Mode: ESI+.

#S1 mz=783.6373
184.0609 100
600.5786 14
723.5782 11 C42H80N2O5P+ (C3H8O lost)
724.5783 96 C43H81O6P+•
765.6889 19
Annotation: Tentative composition C45H88N2O6P+. This scan alone may not settle the call. RT = 1236 s

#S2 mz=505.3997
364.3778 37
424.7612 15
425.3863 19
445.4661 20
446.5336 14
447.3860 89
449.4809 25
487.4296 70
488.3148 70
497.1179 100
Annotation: Tentative composition C30H53N2O4+. This scan alone may not settle the call. RT = 1233 s

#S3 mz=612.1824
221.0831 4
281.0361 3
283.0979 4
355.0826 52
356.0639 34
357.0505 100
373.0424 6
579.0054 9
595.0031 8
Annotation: Likely siloxane background ion. This scan alone may not settle the call. RT = 1221 s

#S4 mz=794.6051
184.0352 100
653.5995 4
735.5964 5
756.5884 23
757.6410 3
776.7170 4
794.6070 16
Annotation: Tentative composition C46H85NO7P+. This ion alone may not settle the call. RT = 1204 s

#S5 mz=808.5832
146.9822 74 C2H5NaO4P+
184.0739 44
465.2392 4 C23H39NaO6P+
603.5370 32 C39H71O4+
604.5398 12
625.5187 100
626.5216 40
749.5115 57 C41H75NaO8P+ (C3H9N lost)
750.5146 24
808.5850 32 C44H84NNaO8P+ (precursor)
Annotation: The ion is C44H84NNaO8P+. Likely class: Glycerophospholipids. RT = 1241 s

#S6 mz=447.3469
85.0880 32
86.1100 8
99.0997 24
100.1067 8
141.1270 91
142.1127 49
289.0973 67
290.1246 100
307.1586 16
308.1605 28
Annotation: Tentative composition C28H47O4+. Some main peaks are unassigned, so the spectrum may be mixed. RT = 1245 s

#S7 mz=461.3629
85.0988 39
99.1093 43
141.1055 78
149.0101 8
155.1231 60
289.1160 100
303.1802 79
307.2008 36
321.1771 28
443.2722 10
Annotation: The ion is C29H49O4+. This scan alone may not settle the call. Some main peaks are unassigned, so the spectrum may be mixed. RT = 1195 s

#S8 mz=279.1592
149.0237 100 C8H5O3+ (C8H18O lost)
279.1573 6 C16H23O4+ (precursor)
Annotation: Likely formula C16H22O4 ([M+H]+, ion C16H23O4+). Likely class: Benzene and substituted derivatives. RT = 1196 s.
Chance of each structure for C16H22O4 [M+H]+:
  Diisobutyl phthalate, CC(C)COC(=O)c1ccccc1C(=O)OCC(C)C, p=0.30
  Dibutyl phthalate, CCCCOC(=O)c1ccccc1C(=O)OCCCC, p=0.07
  Octyl hydrogen phthalate, CCCCCCCCOC(=O)c1ccccc1C(=O)O, p=0.06
  other, p=0.57

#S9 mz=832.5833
146.9821 46 C2H5NaO4P+
341.3056 9 C21H41O3+
489.2389 5 C25H39NaO6P+
627.5364 15 C41H71O4+
649.5175 100
650.5244 7 C37H74NNaO4P+ (C9H10O4 lost)
773.5110 12 C43H75NaO8P+ (C3H9N lost)
Annotation: A weak lead: PC 38:4, C46H84NO8P, [M+Na]+. RT = 1229 s

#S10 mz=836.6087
184.0373 100 C8H8O5+•
185.0232 17
185.9889 5 C2H4NO9+
478.3022 8 C23H44NO9+
479.3407 6
579.2484 6
580.2764 6
Annotation: Tentative composition C44H86NO13+. This scan alone may not settle the call. RT = 1204 s

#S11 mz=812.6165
184.0285 100 C8H9O3P+•
185.0613 3
631.6055 6 C42H79O3+ (C4H8NO5P lost)
632.5927 9
649.5934 4
650.6182 5
752.4965 6
753.5081 27
Annotation: The ion is C46H87NO8P+. Likely class: Glycerophospholipids. This scan alone may not settle the call. RT = 1250 s

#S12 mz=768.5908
184.0156 100 C7H7NO3P+
627.5581 30
708.5208 8
709.5511 7 C42H78O6P+ (C2H5NO lost)
Annotation: A weak lead: PC 36:2, C44H84NO8P, [M+H-H2O]+. This scan alone may not settle the call. RT = 1198 s

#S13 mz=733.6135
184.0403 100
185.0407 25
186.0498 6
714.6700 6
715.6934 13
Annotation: Tentative composition C42H86O7P+. This scan alone may not settle the call. Some main peaks are unassigned, so the spectrum may be mixed. RT = 1211 s

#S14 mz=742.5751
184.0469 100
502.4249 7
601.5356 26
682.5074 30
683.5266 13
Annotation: Tentative composition C42H81NO7P+. This scan alone may not settle the call. RT = 1191 s

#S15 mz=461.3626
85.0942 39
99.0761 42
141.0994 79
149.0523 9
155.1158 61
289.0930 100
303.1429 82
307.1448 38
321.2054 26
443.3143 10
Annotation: Tentative composition C29H49O4+. Some main peaks are unassigned, so the spectrum may be mixed. RT = 1247 s

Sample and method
Organism or sample type: Homo sapiens
MS platform: LTQ Velos ETD
Sample metadata: material: cerebrospinal fluid; method: lipidomics LC-MS/MS positive mode; clinical group: reference population (no known metabolic disease)
Data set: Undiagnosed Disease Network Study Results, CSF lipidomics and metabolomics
